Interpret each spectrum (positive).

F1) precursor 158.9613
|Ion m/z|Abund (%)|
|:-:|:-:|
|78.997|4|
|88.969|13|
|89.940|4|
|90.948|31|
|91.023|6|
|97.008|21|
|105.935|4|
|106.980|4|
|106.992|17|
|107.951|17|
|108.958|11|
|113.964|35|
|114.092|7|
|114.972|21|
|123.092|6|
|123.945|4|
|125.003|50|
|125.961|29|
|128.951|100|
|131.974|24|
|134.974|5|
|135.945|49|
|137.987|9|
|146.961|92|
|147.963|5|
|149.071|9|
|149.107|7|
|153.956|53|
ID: Reads as inorganic or metal-containing ion. (p = 0.80). Retention time: 117 s.

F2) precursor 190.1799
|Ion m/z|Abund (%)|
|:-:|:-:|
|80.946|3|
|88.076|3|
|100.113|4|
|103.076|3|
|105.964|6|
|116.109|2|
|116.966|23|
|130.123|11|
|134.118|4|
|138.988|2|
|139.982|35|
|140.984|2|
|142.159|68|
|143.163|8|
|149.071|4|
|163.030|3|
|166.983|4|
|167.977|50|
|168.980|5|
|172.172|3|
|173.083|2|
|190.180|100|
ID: Fragments: 142.159 C9H20N+, 130.123 C7H16NO+, 100.113 C6H14N+. Likely formula C10H23NO2 ([M+H]+, ion C10H24NO2+). Retention time: 122 s.

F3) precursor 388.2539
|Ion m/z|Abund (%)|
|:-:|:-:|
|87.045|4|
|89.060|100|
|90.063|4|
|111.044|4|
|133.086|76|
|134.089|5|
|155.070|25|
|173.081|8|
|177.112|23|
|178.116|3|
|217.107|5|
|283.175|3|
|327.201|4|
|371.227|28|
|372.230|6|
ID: Mass differences fit NH3 to 371.227. Peaks explained: 371.227 C16H35O9+, 177.112 C8H17O4+, 89.060 C4H9O2+. Tentatively Octaethylene glycol, OCCOCCOCCOCCOCCOCCOCCOCCO (C16H34O9, [M+NH4]+). Class: Organooxygen compounds. (p = 0.54). Retention time: 123 s.
Structure candidates for C16H34O9 [M+NH4]+, most likely first: Octaethylene glycol, OCCOCCOCCOCCOCCOCCOCCOCCO, p=0.54; other, p=0.46

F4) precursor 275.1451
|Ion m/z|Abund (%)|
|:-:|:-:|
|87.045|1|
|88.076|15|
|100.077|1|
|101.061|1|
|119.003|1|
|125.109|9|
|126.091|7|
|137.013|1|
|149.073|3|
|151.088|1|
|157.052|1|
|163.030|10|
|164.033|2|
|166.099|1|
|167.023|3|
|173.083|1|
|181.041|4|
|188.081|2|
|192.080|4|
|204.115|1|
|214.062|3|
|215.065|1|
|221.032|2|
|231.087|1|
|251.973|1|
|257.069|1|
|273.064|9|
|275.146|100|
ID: Tentative composition C11H24NaO6+. Another ion of the same compound would help confirm this. Retention time: 117 s.

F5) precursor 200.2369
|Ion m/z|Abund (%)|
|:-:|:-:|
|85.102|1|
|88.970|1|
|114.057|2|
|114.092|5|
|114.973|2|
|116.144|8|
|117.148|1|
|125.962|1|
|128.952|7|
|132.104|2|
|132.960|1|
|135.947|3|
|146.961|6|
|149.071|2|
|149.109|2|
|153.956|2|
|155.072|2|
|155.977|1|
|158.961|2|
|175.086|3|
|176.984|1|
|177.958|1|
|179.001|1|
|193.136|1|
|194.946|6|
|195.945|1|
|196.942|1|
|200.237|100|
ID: Peaks explained: 116.144 C7H18N+, 85.102 C6H13+. Tentative composition C13H30N+. Retention time: 124 s.

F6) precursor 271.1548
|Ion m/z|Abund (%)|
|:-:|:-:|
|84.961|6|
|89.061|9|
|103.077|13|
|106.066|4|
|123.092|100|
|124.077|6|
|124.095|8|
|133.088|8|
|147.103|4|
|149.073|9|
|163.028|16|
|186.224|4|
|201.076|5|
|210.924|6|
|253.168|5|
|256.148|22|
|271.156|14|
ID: Peaks explained: 201.076 C10H9N4O+, 149.073 C8H9N2O+, 124.077 C7H10NO+, 123.092 C7H11N2+, 106.066 C7H8N+. Tentative composition C15H19N4O+. (p = 0.54). Retention time: 127 s.
Structure candidates for C15H18N4O [M+H]+, most likely first: 1,3-bis(5-amino-2-methylphenyl)urea, Cc1ccc(N)cc1NC(=O)Nc1cc(N)ccc1C, p=0.23; 1,3-bis(3-amino-4-methylphenyl)urea, Cc1ccc(NC(=O)Nc2ccc(C)c(N)c2)cc1N, p=0.07; other, p=0.70

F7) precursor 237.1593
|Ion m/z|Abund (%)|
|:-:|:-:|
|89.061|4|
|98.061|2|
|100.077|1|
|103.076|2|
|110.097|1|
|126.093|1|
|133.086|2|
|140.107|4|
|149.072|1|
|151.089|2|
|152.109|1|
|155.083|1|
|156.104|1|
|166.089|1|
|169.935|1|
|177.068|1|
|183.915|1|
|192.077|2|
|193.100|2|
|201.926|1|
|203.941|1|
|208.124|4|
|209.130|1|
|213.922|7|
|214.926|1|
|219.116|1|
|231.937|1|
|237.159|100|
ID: Tentative composition C13H21N2O2+. This scan alone may not settle the call. (p = 0.84). Retention time: 121 s.

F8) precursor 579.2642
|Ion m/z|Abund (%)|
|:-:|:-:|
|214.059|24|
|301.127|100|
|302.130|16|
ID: Likely formula C13H18N4O3 ([2M+Na]+, ion C26H36N8NaO6+). Another ion of the same compound would help confirm this. (p = 0.73). Retention time: 118 s.

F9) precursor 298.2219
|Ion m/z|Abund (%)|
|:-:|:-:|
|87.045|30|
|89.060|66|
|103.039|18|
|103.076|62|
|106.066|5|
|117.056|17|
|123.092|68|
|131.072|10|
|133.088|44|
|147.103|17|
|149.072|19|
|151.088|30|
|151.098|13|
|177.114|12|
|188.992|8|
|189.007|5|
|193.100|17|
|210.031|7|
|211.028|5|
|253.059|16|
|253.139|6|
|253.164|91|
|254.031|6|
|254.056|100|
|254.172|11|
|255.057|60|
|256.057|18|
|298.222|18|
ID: Mass differences fit C2H7N to 253.164. Tentative composition C13H32NO6+. This scan alone may not settle the call. (p = 0.68). Retention time: 112 s.

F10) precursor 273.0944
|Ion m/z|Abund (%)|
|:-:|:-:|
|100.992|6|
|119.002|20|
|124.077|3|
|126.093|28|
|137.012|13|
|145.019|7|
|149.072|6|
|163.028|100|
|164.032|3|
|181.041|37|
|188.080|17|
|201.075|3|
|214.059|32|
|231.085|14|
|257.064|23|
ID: Mass differences fit C2H2O to 231.085. Composition C10H18NaO7+; not identified further. Another ion of the same compound would help confirm this. Retention time: 119 s.

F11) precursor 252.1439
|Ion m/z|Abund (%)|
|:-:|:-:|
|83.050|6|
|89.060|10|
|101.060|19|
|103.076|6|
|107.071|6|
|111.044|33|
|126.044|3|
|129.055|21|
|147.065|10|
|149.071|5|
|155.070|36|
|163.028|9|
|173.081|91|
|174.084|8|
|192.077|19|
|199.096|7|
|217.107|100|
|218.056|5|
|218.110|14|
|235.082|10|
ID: Mass differences fit H2O + NH3 to 217.107. Assigned ions: 217.107 C10H17O5+, 173.081 C8H13O4+. [M+NH4]+ of C10H18O6; a weak lead is 6-[2-(2-hydroxyethoxy)ethoxy]-6-oxohexanoic acid, O=C(O)CCCCC(=O)OCCOCCO or something close to it. (p = 0.52). Retention time: 113 s.
Structure candidates for C10H18O6 [M+NH4]+, most likely first: 6-[2-(2-hydroxyethoxy)ethoxy]-6-oxohexanoic acid, O=C(O)CCCCC(=O)OCCOCCO, p=0.41; bis(2-hydroxyethyl) hexanedioate, O=C(CCCCC(=O)OCCO)OCCO, p=0.22; bis(2-hydroxyethyl) 3-methylpentanedioate, CC(CC(=O)OCCO)CC(=O)OCCO, p=0.04; other, p=0.33

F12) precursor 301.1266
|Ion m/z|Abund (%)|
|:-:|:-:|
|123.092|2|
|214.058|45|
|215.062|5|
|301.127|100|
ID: [M+Na]+ of C12H22O7; a weak lead is O=C(CCCCC(=O)OCCOCCO)OCCO or something close to it. Another ion of the same compound would help confirm this. (p = 0.51). Retention time: 118 s.

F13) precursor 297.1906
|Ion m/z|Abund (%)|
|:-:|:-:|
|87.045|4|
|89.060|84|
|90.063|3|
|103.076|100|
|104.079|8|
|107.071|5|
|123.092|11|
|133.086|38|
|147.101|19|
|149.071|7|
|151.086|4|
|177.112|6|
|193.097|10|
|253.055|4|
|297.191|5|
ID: Fragments: 177.112 C8H17O4+, 147.101 C7H15O3+, 107.071 C4H11O3+, 103.076 C5H11O2+, 89.060 C4H9O2+, 87.045 C4H7O2+. [M+H]+ of C13H28O7; a weak lead is hexaethylene glycol monomethyl ether, COCCOCCOCCOCCOCCOCCO or something close to it. Class: Organooxygen compounds. (p = 0.52). Retention time: 119 s.
Structure candidates for C13H28O7 [M+H]+, most likely first: hexaethylene glycol monomethyl ether, COCCOCCOCCOCCOCCOCCO, p=0.45; other, p=0.55

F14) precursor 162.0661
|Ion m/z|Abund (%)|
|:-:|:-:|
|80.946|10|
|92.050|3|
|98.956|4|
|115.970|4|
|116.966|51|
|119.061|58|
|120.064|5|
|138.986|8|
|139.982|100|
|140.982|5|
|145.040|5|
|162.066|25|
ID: Mass differences fit HNCO to 119.061. Fragments: 145.040 C8H5N2O+, 119.061 C7H7N2+. Likely formula C8H7N3O ([M+H]+, ion C8H8N3O+). Some main peaks are unassigned, so the spectrum may be mixed. Retention time: 118 s.

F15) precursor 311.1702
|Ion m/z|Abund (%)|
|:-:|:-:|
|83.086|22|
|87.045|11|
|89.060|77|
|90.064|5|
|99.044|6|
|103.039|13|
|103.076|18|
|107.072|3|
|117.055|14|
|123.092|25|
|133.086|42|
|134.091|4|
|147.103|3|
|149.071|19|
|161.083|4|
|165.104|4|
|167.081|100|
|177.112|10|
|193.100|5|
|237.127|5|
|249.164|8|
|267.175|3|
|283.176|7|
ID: Peaks explained: 103.076 C5H11O2+, 89.060 C4H9O2+, 83.086 C6H11+. Tentative composition C13H27O8+. (p = 0.69). Retention time: 123 s.

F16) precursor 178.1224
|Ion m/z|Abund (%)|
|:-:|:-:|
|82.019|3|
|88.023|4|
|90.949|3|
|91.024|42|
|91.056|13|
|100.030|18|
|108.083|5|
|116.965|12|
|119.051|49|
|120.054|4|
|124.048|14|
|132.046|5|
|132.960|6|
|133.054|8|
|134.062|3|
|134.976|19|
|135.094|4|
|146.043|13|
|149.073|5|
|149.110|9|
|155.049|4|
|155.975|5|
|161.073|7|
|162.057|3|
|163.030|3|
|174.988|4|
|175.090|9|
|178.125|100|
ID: Composition C11H16NO+; not identified further. This scan alone may not settle the call. Retention time: 113 s.

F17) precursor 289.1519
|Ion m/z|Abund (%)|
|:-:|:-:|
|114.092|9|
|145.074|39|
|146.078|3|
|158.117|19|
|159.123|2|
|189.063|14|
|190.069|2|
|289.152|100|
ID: Fragments: 158.117 C8H16NO2+, 145.074 C7H10N2Na+. Tentative composition C14H22N2NaO3+. (p = 0.69). Retention time: 122 s.

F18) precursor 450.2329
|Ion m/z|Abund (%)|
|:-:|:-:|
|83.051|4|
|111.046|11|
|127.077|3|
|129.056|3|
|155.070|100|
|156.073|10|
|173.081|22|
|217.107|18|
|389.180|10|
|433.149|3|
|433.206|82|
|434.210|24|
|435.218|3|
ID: Mass differences fit NH3 to 433.206. Fragment formulas: 433.206 C20H33O10+, 217.107 C10H17O5+, 173.081 C8H13O4+. [M+NH4]+ of C20H32O10, probably 1,4,7,14,17,20-hexaoxacyclohexacosane-8,13,21,26-tetrone, O=C1CCCCC(=O)OCCOCCOC(=O)CCCCC(=O)OCCOCCO1. Class: Carboxylic acids and derivatives. (p = 0.74). Retention time: 115 s.
Structure candidates for C20H32O10 [M+NH4]+, most likely first: 1,4,7,14,17,20-hexaoxacyclohexacosane-8,13,21,26-tetrone, O=C1CCCCC(=O)OCCOCCOC(=O)CCCCC(=O)OCCOCCO1, p=0.74; other, p=0.26

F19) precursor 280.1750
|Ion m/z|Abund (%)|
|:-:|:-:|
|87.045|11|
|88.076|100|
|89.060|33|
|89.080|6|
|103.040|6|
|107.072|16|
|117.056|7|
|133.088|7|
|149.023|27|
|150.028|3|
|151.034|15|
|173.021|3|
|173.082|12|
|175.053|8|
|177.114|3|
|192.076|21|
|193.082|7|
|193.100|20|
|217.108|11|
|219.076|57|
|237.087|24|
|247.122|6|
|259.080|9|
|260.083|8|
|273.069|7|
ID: Fragment formulas: 107.072 C4H11O3+, 89.060 C4H9O2+. Tentative composition C12H26NO6+. Retention time: 112 s.

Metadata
Organism: Homo sapiens
Mass spectrometer: Q Exactive
Study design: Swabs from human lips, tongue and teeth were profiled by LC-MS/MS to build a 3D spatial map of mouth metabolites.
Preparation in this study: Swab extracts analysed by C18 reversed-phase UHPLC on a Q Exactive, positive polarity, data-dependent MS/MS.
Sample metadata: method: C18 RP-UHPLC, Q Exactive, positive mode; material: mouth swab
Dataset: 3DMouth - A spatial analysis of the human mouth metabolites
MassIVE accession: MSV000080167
